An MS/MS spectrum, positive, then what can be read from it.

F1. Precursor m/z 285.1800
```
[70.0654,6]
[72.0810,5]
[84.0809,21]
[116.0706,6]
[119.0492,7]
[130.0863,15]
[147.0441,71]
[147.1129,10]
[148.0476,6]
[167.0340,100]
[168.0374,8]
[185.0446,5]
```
Best ion formula, uncertain: C14H25N2O4+. Another ion of the same compound would help confirm this. (p = 0.58). RT 0.9 min.
Fragment ions: 70.0654 = C4H8N+; 72.0810 = C4H10N+; 84.0809 = C5H10N+; 116.0706 = C5H10NO2+ loss of C9H15NO2; 119.0492 = C8H7O+ loss of C6H18N2O3; 130.0863 = C6H12NO2+ loss of C8H13NO2; 147.0441 = C9H7O2+ loss of C5H18N2O2; 147.1129 = C6H15N2O2+ loss of C8H10O2

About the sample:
Organism or sample type: Mus musculus
Mass spectrometer: Q Exactive
Study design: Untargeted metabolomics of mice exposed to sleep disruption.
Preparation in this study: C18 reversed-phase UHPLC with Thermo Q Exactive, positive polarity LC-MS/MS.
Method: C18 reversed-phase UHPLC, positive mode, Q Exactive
Strain: C57BL/6N
Treatment: sleep disruption (group not specified)
Dataset: ONR MouseStudy
